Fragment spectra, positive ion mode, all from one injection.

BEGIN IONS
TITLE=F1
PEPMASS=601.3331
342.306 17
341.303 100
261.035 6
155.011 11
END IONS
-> The ion is C27H54O12P+. RT 7.4 min.

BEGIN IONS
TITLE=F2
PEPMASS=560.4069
560.407 57 C30H59NO6P+ (precursor)
399.208 7
225.139 7
185.074 11
184.073 100 C5H15NO4P+
173.132 8 C13H17+
124.999 29 C2H6O4P+
105.106 10
104.106 84 C5H14NO+
81.067 7
END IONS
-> Tentative composition C30H59NO6P+. Class: Glycerophospholipids. Estimated probability 0.80. RT 7.5 min.

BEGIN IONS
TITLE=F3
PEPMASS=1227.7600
683.574 4
682.570 5
569.305 4
528.197 8
521.512 5
520.510 7
367.142 23
366.138 100 C14H24NO10+
204.086 11 C8H14NO5+
168.064 8 C8H10NO3+
END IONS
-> Tentatively CCCCCCCCCCCCCC=CC(O)C(COC1OC(CO)C(OC2OC(CO)C(OC3OC(CO)C(O)C(O)C3NC(C)=O)C(OC3OC(CO)C(O)C(O)C3O)C2O)C(O)C1O)NC(=O)CCCCCCCCCCCCCCC or a related isomer (C60H110N2O23, [M+H]+). Estimated probability 0.51. RT 8.0 min.

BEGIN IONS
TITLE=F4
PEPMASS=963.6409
544.341 5
526.281 4
484.323 9
483.327 25
482.321 100
465.314 12
464.313 41 C23H47NO6P+
421.268 12 C23H37N2O5+
341.304 43 C21H41O3+
188.119 5
END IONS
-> Tentative composition C46H97N2O14P2+. A better scan would help confirm this. Estimated probability 0.63. RT 7.4 min.

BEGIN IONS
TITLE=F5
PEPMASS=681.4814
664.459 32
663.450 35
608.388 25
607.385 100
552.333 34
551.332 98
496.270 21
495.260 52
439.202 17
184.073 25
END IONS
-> Tentative composition C42H67NO4P+. What was isolated is the M+1 isotope of that ion. RT 8.1 min.

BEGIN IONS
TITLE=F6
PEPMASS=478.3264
341.304 100 C21H41O3+ (loss of C5H3N3O2)
339.282 11
310.307 26
307.320 9
306.319 34
155.009 7 C5H3N2O4+
139.111 7 C9H15O+
123.116 8 C9H15+
98.984 9
97.065 8 C6H9O+
END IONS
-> Tentative composition C26H44N3O5+. Estimated probability 0.53. RT 7.4 min.

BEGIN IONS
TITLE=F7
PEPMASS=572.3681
572.363 8 C28H56NNaO7P+ (precursor)
515.302 14
514.298 38
513.295 100 C25H47NaO7P+ (loss of C3H9N)
465.232 5
367.320 8 C23H43O3+
146.982 15 C2H5NaO4P+
124.938 7
121.066 5
104.105 40
END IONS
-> Tentatively the lipid LPC 20:1 (C28H56NO7P, [M+Na]+). A better scan would help confirm this. Estimated probability 0.69. RT 7.5 min.

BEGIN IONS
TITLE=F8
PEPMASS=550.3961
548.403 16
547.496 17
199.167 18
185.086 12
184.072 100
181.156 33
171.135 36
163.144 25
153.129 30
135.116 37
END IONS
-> By mass alone: 163.144 C7H19N2O2+, 135.116 C10H15+. RT 8.2 min.

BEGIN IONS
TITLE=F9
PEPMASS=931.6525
779.001 7
697.518 7
665.393 8 C35H58N2O8P+
532.385 14
468.333 13
467.325 24
466.330 100 C30H44NO3+
448.310 7
312.323 9
193.090 6
END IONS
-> Tentative composition C53H92N2O9P+. A better scan would help confirm this. Estimated probability 0.72. RT 7.6 min.

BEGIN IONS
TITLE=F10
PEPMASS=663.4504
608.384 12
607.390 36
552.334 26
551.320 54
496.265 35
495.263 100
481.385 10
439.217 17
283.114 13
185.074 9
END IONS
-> The ion is C42H64O4P+. A better scan would help confirm this. RT 8.0 min.

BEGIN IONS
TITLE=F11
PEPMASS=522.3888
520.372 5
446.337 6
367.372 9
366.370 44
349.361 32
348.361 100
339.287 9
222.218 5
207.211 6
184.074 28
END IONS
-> Tentative composition C27H57NO6P+. A better scan would help confirm this. RT 8.4 min.

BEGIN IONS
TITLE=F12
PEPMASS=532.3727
532.371 11 C26H56NNaO6P+ (precursor)
474.302 21
473.299 100 C23H47NaO6P+ (loss of C3H9N)
279.164 7
269.233 7
240.093 7
233.173 9
184.077 6
146.977 8
104.107 18 C5H14NO+
END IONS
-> Tentatively the lipid LPC O-18:0 (C26H56NO6P, [M+Na]+). Estimated probability 0.58. RT 7.6 min.

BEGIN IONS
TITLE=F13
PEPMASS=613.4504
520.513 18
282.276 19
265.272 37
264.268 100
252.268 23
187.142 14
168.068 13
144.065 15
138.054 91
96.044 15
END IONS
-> By mass alone: 144.065 C6H10NO3+, 138.054 C7H8NO2+, 96.044 C5H6NO+. RT 7.5 min.

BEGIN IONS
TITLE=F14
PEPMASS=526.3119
354.295 16
343.313 8
342.308 33
341.303 100 C21H41O3+ (loss of C3H8NO6P)
340.291 10
184.074 52 C5H15NO4P+
173.022 15
155.010 19 C3H8O5P+
104.108 12
98.983 17 H4O4P+
END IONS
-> Tentatively the lipid LPS 18:0 (C24H48NO9P, [M+H]+). Estimated probability 0.55. RT 7.5 min.

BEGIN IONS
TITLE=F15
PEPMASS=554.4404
554.444 7 C32H60NO6+ (precursor)
341.324 24
340.321 100 C21H42NO2+
284.264 5
283.263 33 C18H35O2+
123.118 11
102.086 5
END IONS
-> The ion is C32H60NO6+. Class: Fatty Acyls. A better scan would help confirm this. Estimated probability 0.91. RT 8.5 min.

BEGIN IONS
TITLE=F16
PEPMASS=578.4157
379.165 24
267.217 6
223.124 6
221.113 6
205.084 5
188.988 5
186.075 5
185.077 21
184.073 100 C5H15NO4P+
97.103 9
END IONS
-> Tentatively the lipid PC O-22:1 (C30H60NO7P, [M+H]+). Estimated probability 0.58. RT 8.2 min.

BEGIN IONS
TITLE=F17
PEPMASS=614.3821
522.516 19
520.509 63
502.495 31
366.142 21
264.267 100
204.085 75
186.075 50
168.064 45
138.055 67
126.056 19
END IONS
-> Unknown. RT 7.5 min.

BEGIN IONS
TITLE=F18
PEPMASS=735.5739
380.283 28
379.281 100 C21H40NaO4+
184.074 15
93.069 4 C7H9+
END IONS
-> Tentative composition C42H80NaO8+. Estimated probability 0.84. RT 8.5 min.

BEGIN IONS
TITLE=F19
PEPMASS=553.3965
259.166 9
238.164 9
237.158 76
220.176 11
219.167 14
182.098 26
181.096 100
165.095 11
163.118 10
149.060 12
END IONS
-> The ion is C34H53N2O4+. A better scan would help confirm this. RT 7.9 min.

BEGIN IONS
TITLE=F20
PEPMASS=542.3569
542.365 8
502.339 17
501.321 17
500.317 33
499.315 100 C25H49NaO6P+ (loss of C2H5N)
419.359 9
281.099 10
220.029 8
176.992 59 C3H7NaO5P+
97.103 8
END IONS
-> Tentative composition C27H54NNaO6P+. Estimated probability 0.55. RT 8.4 min.

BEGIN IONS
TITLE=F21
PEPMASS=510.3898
510.389 43 C26H57NO6P+ (precursor)
449.239 15
185.077 6
184.073 100 C5H15NO4P+
167.978 7
143.011 4 C2H8O5P+
124.999 26
105.112 7
104.107 91 C5H14NO+
86.097 8
END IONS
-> Ion C26H57NO6P+, likely [M+H]+ of C26H56NO6P; structure open. Class: Glycerophospholipids. A better scan would help confirm this. Estimated probability 0.77. RT 7.6 min.

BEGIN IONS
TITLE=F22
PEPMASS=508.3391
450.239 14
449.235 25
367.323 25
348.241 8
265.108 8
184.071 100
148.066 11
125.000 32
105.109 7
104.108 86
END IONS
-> The ion is C25H51NO7P+. RT 7.6 min.

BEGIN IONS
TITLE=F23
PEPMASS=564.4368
564.437 66 C30H63NO6P+ (precursor)
562.422 19
548.371 9
240.099 7 C8H19NO5P+
185.079 8
184.073 93 C5H15NO4P+
181.024 6
125.000 31 C2H6O4P+
104.107 100 C5H14NO+
86.096 8 C5H12N+
END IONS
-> Tentatively the lipid LPC O-22:1 (C30H62NO6P, [M+H]+). Estimated probability 0.94. RT 8.5 min.

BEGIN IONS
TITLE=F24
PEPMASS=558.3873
558.388 11 C28H58NNaO6P+ (precursor)
501.319 5
500.314 40
499.314 100 C25H49NaO6P+ (loss of C3H9N)
146.981 16 C2H5NaO4P+
104.106 8 C5H14NO+
96.090 4
END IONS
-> Ion C28H58NNaO6P+, likely [M+Na]+ of C28H58NO6P; structure open. Class: Glycerophospholipids. Estimated probability 0.85. RT 7.7 min.

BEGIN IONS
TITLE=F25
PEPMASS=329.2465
145.100 62 C11H13+ (loss of C11H20O2)
133.101 66 C10H13+ (loss of C12H20O2)
131.087 100
129.071 39
119.085 37 C9H11+
117.071 35
107.085 37 C8H11+
105.070 95 C8H9+
95.084 38
91.055 37
END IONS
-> The ion is C22H33O2+. A better scan would help confirm this. Estimated probability 0.97. RT 8.4 min.

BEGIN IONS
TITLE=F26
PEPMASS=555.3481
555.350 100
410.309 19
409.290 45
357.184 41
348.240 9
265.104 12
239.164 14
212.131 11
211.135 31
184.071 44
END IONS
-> Losses from the precursor: C6H10O4 to 409.290. RT 8.2 min.

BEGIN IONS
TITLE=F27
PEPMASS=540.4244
540.424 19 C31H58NO6+ (precursor)
366.339 6
341.324 26
340.321 100 C21H42NO2+
284.265 11
283.262 35 C18H35O2+
123.117 15 C9H15+
102.091 16 C5H12NO+
END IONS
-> Ion C31H58NO6+, likely [M+H]+ of C31H57NO6; structure open. Class: Fatty Acyls. Estimated probability 0.79. RT 8.0 min.
Chance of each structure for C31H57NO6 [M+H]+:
- CCCCCCCCCCCCCCCC(=O)OCCN1C(C)(C)CC(OC(=O)CCC(=O)O)CC1(C)C (in silico) (23%)
- not listed (77%)

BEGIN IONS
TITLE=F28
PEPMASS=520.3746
520.376 6 C27H55NO6P+ (precursor)
502.365 5 C27H53NO5P+ (loss of H2O)
446.339 6 C24H49NO4P+ (loss of C3H6O2)
367.375 6
366.373 28 C24H48NO+ (loss of C3H7O5P)
349.365 27
348.361 100 C24H46N+ (loss of C3H9O6P)
155.009 8 C3H8O5P+
END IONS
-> Probably LPE O-22:2, C27H54NO6P, as [M+H]+. Estimated probability 0.89. RT 8.4 min.

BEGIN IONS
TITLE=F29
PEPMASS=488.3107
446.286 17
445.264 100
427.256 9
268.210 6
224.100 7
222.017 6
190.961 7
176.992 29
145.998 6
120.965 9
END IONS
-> The ion is C23H48NNaO6P+. Some main peaks are unassigned, so the spectrum may be mixed. RT 7.6 min.

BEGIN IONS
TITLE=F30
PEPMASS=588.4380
588.437 33 C32H63NO6P+ (precursor)
586.417 7
195.102 4
184.074 58 C5H15NO4P+
181.025 5 C5H10O5P+
125.002 13
105.108 6
104.107 100 C5H14NO+
95.086 5 C7H11+
86.095 10
END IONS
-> Ion C32H63NO6P+, likely [M+H-H2O]+ of C32H64NO7P; structure open. Class: Glycerophospholipids. Estimated probability 0.74. RT 8.2 min.

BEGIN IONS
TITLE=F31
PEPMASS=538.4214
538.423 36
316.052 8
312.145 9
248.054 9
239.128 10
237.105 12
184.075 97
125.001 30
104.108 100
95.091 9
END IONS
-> The ion is C28H61NO6P+. RT 8.5 min.

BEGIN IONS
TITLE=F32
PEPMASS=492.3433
492.342 7 C25H51NO6P+ (precursor)
474.331 5
418.305 7
339.346 7
338.340 27 C22H44NO+ (loss of C3H7O5P)
321.334 25
320.330 100 C22H42N+ (loss of C3H9O6P)
155.009 6 C3H8O5P+
END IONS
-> Probably LPE O-20:2, C25H50NO6P, as [M+H]+. Estimated probability 0.88. RT 7.7 min.

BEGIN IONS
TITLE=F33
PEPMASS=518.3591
518.358 8 C27H53NO6P+ (precursor)
365.355 14
364.359 38
347.350 24
346.346 100 C24H44N+ (loss of C3H9O6P)
262.254 5
155.010 11 C3H8O5P+
140.142 4 C9H18N+
123.119 4
119.084 6
END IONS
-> Tentatively the lipid LPE O-22:3 (C27H52NO6P, [M+H]+). A better scan would help confirm this. Estimated probability 0.69. RT 7.9 min.

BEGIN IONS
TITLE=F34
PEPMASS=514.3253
514.328 17 C25H50NNaO6P+ (precursor)
472.290 23
471.285 100 C23H45NaO6P+ (loss of C2H5N)
453.280 18
391.316 10
176.992 79 C3H7NaO5P+
145.998 17 C2H6NNaO3P+
140.068 10 C5H11NNaO2+
120.963 10
104.106 10 C5H14NO+
END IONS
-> Tentatively the lipid LPE O-20:2 (C25H50NO6P, [M+Na]+). Estimated probability 0.58. RT 7.7 min.

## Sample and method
Sample origin: Homo sapiens
Instrument: maXis
Study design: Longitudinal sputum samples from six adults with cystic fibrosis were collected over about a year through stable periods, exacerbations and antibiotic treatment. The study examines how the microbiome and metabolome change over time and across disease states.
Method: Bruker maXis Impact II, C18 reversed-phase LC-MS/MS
Material: sputum
Extract: ethyl acetate and methanol
Clinical group: cystic fibrosis
Study: Longitudinal CF Sputum Samples
Repository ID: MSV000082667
